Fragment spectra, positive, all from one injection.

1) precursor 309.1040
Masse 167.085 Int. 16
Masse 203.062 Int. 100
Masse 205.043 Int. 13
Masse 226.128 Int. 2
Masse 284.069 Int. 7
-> Formula candidates: C19H18O2P+ 0.22. Eluted at 8.4 min.

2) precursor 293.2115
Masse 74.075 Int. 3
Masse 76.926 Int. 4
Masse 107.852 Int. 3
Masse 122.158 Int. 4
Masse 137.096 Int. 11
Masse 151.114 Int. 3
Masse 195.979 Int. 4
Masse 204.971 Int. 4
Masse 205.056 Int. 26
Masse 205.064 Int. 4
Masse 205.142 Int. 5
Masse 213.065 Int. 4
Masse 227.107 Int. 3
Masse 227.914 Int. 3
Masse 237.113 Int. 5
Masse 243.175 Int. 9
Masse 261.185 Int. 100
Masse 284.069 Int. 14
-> Formula candidates: C18H29O3+ 0.17. Neutral losses: CH4O to 261.185. Low-mass fragments fit 137.096 C9H13O+. Eluted at 19.7 min.

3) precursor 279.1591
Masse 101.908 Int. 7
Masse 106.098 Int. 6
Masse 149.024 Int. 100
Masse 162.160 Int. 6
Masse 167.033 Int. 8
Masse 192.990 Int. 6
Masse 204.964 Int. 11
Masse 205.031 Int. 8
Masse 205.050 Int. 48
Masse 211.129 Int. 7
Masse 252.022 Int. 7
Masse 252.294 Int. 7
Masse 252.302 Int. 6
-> Tentative composition C16H23O4+. Likely class: Benzene and substituted derivatives. Eluted at 11.5 min.
Peak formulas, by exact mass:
- m/z 167.033 C8H7O4+

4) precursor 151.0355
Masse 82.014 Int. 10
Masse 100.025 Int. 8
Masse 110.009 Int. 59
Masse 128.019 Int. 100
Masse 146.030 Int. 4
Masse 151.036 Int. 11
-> Reads as magnesium adduct ion (MgC5H7N2O2+). Eluted at 1.7 min.

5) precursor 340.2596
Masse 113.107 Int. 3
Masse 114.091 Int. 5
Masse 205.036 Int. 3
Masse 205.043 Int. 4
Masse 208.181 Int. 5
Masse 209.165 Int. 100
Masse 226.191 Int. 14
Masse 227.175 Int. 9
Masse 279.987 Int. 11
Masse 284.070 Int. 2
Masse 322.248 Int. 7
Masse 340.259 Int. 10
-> [M+H]+ of C18H33N3O3; best candidate, uncertain: O=C1CCCCCNC(=O)CCCCCNC(=O)CCCCCN1. Eluted at 2.3 min.
Peak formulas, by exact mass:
- m/z 114.091 C6H12NO+
- m/z 208.181 C12H22N3+
- m/z 209.165 C12H21N2O+
- m/z 226.191 C12H24N3O+
- m/z 227.175 C12H23N2O2+
- m/z 322.248 C18H32N3O2+
- m/z 340.259 C18H34N3O3+ (precursor)
Possible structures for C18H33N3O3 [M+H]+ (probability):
- O=C1CCCCCNC(=O)CCCCCNC(=O)CCCCCN1, p=0.61
- not listed, p=0.39

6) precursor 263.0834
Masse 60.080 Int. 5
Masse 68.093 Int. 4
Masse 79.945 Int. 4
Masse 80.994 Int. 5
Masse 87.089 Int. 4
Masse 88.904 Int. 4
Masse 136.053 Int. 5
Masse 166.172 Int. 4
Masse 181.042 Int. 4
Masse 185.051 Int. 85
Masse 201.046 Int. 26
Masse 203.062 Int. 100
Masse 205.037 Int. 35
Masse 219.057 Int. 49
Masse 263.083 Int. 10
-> Formula candidates: C14H16O3P+ 0.37. Neutral losses: C2H4O2 to 203.062. Eluted at 3.8 min.

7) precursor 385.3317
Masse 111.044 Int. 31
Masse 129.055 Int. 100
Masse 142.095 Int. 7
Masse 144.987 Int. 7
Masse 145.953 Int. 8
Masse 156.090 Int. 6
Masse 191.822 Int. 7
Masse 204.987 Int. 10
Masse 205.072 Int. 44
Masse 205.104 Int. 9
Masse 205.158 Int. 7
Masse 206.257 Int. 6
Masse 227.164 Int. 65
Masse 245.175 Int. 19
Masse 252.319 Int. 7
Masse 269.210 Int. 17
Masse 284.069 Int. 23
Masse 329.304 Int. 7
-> Low-mass fragments fit 129.055 C6H9O3+, 111.044 C6H7O2+. Eluted at 21.8 min.

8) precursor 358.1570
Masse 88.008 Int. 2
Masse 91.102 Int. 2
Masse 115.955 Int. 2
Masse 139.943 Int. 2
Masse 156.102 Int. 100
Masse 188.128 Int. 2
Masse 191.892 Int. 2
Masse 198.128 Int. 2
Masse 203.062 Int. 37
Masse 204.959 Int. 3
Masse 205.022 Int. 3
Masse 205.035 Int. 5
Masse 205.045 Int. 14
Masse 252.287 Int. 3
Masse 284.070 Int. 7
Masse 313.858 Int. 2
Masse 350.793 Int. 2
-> Formula candidates: C20H25NO3P+ 0.10. Low-mass fragments fit 156.102 C8H14NO2+. Eluted at 6.5 min.

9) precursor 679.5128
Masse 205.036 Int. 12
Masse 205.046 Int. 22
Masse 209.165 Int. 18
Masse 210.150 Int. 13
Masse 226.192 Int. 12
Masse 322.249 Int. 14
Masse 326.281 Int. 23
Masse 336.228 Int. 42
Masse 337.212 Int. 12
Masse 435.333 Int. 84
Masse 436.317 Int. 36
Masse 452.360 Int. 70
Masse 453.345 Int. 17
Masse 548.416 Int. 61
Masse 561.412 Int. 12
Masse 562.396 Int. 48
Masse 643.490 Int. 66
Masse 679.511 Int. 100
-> Tentative composition C36H67N6O6+. Eluted at 2.4 min.
Peak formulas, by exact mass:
- m/z 205.036 C8H5N4O3+
- m/z 205.046 C6H9N2O6+
- m/z 209.165 C12H21N2O+
- m/z 210.150 C12H20NO2+
- m/z 226.192 C12H24N3O+
- m/z 322.249 C18H32N3O2+
- m/z 326.281 C18H36N3O2+
- m/z 336.228 C18H30N3O3+
- m/z 337.212 C18H29N2O4+
- m/z 435.333 C24H43N4O3+
- m/z 436.317 C24H42N3O4+
- m/z 452.360 C24H46N5O3+
- m/z 453.345 C26H47NO5+•
- m/z 548.416 C30H54N5O4+
- m/z 561.412 C30H53N6O4+
- m/z 562.396 C30H52N5O5+
- m/z 643.490 C36H63N6O4+
- m/z 679.511 C36H67N6O6+ (precursor)
Possible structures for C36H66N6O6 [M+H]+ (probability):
- O=C1CCCCC(=O)NCCCCCCNC(=O)CCCCC(=O)NCCCCCCNC(=O)CCCCC(=O)NCCCCCCN1, p=0.17
- O=C1CCCCCNC(=O)CCCCCNC(=O)CCCCCNC(=O)CCCCCNC(=O)CCCCCNC(=O)CCCCCN1, p=0.14
- not listed, p=0.69

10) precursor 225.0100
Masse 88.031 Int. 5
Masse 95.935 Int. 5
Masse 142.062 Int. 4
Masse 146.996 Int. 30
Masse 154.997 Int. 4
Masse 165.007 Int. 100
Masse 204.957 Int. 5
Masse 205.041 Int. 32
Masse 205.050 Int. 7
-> Tentative composition C7H10KN2O2S+. A better scan would help confirm this. Eluted at 4.7 min.
Peak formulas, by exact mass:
- m/z 146.996 C5H4KN2O+
- m/z 165.007 C5H6KN2O2+

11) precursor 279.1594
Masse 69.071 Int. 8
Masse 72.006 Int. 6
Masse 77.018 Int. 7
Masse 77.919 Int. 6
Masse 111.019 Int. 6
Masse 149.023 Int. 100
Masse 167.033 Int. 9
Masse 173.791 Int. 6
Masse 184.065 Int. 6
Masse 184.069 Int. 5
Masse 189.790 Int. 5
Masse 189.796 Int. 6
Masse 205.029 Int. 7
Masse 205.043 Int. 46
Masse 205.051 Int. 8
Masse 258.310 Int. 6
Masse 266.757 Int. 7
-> Tentative composition C16H23O4+. Likely class: Benzene and substituted derivatives. Eluted at 14.2 min.
Peak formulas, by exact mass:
- m/z 167.033 C8H7O4+

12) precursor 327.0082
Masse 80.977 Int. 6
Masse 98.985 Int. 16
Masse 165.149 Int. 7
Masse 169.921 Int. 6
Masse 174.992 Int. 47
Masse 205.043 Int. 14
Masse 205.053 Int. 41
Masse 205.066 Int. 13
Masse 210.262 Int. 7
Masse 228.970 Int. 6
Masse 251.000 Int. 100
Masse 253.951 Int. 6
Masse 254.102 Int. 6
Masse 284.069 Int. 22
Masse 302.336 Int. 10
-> Tentative composition C9H19Cl3O4P+. A better scan would help confirm this. Eluted at 13.1 min.

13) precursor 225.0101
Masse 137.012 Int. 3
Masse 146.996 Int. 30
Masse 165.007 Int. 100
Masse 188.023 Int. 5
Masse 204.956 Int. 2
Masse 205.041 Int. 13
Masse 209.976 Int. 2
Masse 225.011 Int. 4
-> Tentative composition C7H10KN2O2S+. This spectrum alone may not be enough to confirm it. Eluted at 3.5 min.
Peak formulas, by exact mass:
- m/z 146.996 C5H4KN2O+
- m/z 165.007 C5H6KN2O2+
- m/z 225.011 C7H10KN2O2S+ (precursor)

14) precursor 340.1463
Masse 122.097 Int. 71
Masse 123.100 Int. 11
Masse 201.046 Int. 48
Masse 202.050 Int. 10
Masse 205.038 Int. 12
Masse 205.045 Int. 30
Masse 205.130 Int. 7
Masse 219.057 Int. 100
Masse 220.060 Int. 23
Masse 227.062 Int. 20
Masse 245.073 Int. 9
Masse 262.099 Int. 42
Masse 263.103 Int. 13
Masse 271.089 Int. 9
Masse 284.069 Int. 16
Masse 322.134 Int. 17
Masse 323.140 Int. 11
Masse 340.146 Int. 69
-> Formula candidates: C20H23NO2P+ 0.72; C21H23ClNO+ 0.09. If right, neutral C20H22NO2P, [M+H]+. If C20H23NO2P+: fragment formulas: 271.089 C16H16O2P+, 262.099 C14H17NO2P+, 245.073 C14H14O2P+, 219.057 C12H12O2P+. Neutral losses: C6H6 to 262.099. Eluted at 8.9 min.

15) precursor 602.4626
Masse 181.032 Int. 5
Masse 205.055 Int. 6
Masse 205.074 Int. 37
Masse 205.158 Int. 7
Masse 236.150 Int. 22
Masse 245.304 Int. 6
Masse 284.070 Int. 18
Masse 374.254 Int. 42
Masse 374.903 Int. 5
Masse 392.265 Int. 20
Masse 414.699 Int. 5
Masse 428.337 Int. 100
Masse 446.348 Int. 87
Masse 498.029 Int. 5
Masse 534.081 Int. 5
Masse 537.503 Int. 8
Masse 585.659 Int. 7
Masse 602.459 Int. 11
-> Tentative composition C33H64NO8+. Eluted at 23.8 min.
Peak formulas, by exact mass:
- m/z 205.074 C11H11NO3+•
- m/z 205.158 C14H21O+
- m/z 236.150 C10H22NO5+
- m/z 374.254 C19H36NO6+
- m/z 392.265 C19H38NO7+
- m/z 428.337 C24H46NO5+
- m/z 446.348 C24H48NO6+
- m/z 602.459 C33H64NO8+ (precursor)

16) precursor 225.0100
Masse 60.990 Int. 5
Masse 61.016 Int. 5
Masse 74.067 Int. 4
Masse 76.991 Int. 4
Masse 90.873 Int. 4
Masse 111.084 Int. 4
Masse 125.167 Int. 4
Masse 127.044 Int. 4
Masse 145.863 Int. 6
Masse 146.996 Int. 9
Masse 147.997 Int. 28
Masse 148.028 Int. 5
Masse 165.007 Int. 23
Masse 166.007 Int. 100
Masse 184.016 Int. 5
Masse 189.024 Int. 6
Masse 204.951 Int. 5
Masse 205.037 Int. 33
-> Tentative composition C7H10KN2O2S+. A better scan would help confirm this. Much of the strong signal is not assigned to this ion. Eluted at 2.6 min.

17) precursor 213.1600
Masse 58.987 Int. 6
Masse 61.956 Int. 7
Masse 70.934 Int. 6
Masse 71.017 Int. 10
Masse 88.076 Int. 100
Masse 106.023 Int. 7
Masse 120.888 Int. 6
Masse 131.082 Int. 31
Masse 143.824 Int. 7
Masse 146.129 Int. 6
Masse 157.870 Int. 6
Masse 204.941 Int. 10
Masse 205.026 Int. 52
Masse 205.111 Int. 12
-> Low-mass fragments fit 146.129 C6H16N3O+, 131.082 C5H11N2O2+, 88.076 C4H10NO+. Eluted at 5.5 min.

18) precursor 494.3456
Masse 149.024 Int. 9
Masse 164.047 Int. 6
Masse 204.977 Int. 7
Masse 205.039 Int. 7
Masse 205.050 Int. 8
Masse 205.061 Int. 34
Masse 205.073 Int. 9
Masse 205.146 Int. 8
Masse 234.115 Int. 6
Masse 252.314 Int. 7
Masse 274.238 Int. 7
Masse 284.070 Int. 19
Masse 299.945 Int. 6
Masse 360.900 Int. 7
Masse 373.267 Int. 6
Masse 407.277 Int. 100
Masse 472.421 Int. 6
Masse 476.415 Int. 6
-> Unassigned. Eluted at 18.8 min.

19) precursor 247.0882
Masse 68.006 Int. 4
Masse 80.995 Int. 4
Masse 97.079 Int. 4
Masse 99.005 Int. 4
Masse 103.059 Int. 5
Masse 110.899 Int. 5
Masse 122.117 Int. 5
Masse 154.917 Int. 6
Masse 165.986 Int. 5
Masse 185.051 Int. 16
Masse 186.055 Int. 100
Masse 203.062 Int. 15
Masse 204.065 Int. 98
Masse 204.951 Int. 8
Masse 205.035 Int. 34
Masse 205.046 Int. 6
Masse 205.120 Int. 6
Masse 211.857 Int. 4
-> Reads as calcium adduct ion (CaC12H17NO2+). Eluted at 5.4 min.

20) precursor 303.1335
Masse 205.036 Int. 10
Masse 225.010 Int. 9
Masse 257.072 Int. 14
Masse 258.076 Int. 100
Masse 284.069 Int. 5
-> Formula candidates: C16H19N2O4+ 0.30. Neutral losses: C2H7N to 258.076. Eluted at 5.2 min.

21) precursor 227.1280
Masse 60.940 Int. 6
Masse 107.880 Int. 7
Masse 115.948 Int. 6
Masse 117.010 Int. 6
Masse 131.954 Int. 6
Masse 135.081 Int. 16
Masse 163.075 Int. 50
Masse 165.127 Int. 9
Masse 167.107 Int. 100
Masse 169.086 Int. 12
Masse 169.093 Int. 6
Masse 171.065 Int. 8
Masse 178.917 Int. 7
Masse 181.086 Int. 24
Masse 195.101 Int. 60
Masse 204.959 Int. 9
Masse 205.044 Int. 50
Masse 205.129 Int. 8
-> Tentative composition C12H19O4+. Eluted at 9.6 min.
Peak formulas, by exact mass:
- m/z 135.081 C9H11O+
- m/z 163.075 C10H11O2+
- m/z 165.127 C11H17O+
- m/z 167.107 C10H15O2+
- m/z 169.086 C9H13O3+
- m/z 171.065 C8H11O4+
- m/z 181.086 C10H13O3+
- m/z 195.101 C11H15O3+

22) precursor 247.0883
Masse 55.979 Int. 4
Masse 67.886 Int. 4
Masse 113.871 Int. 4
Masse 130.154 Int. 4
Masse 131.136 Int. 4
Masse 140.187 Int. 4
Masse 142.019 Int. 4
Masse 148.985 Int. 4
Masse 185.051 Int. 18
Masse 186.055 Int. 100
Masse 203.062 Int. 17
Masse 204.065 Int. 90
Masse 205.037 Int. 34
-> Reads as calcium adduct ion (CaC12H17NO2+). Eluted at 4.8 min.

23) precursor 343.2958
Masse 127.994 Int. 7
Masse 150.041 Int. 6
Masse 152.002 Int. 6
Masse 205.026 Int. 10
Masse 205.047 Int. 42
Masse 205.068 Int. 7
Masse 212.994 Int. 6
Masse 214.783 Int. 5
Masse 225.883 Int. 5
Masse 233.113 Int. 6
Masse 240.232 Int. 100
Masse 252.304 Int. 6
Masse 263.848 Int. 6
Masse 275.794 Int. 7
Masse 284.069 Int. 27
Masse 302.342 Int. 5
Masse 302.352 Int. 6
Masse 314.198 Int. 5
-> Tentative composition C19H39N2O3+. A better scan would help confirm this. Eluted at 10.4 min.
Peak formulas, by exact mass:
- m/z 240.232 C15H30NO+

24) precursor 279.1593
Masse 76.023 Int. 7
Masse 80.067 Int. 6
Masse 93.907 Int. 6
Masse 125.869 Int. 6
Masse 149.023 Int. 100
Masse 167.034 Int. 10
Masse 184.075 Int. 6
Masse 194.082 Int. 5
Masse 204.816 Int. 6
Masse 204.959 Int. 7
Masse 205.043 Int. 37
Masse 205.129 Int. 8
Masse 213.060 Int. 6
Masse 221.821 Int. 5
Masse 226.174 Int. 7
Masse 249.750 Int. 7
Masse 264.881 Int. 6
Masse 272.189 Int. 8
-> Likely formula C16H22O4 ([M+H]+, ion C16H23O4+). Likely class: Benzene and substituted derivatives. A better scan would help confirm this. Eluted at 10.3 min.
Peak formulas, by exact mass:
- m/z 167.034 C8H7O4+
Possible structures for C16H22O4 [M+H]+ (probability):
- Dibutyl phthalate, CCCCOC(=O)c1ccccc1C(=O)OCCCC, p=0.25
- Diisobutyl phthalate, CC(C)COC(=O)c1ccccc1C(=O)OCC(C)C, p=0.08
- di-sec-butyl phthalate, CCC(C)OC(=O)c1ccccc1C(=O)OC(C)CC, p=0.03
- MEHP, CCCCC(CC)COC(=O)c1ccccc1C(=O)O, p=0.03
- not listed, p=0.61

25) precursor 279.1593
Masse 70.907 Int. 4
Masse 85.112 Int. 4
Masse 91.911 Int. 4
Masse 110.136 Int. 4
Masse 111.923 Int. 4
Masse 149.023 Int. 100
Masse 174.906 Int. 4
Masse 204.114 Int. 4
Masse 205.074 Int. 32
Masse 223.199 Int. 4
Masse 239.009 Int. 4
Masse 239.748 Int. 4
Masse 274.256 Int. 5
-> Likely formula C16H22O4 ([M+H]+, ion C16H23O4+). Likely class: Benzene and substituted derivatives. A better scan would help confirm this. Eluted at 22.4 min.
Possible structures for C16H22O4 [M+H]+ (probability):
- Dibutyl phthalate, CCCCOC(=O)c1ccccc1C(=O)OCCCC, p=0.27
- Diisobutyl phthalate, CC(C)COC(=O)c1ccccc1C(=O)OCC(C)C, p=0.09
- di-sec-butyl phthalate, CCC(C)OC(=O)c1ccccc1C(=O)OC(C)CC, p=0.03
- MEHP, CCCCC(CC)COC(=O)c1ccccc1C(=O)O, p=0.03
- not listed, p=0.58

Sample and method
Sample origin: Chlorella sorokiniana
Mass spectrometer: LTQ Orbitrap
Study design: Chlorella sorokiniana cultures were extracted with different organic solvents to compare the metabolites recovered. The design compares extraction solvents with two replicate extractions each.
Run details: extract: methanol; material: culture
Title: Thesis - Chapter 3: Extraction Solvent
Keywords: Microalgae
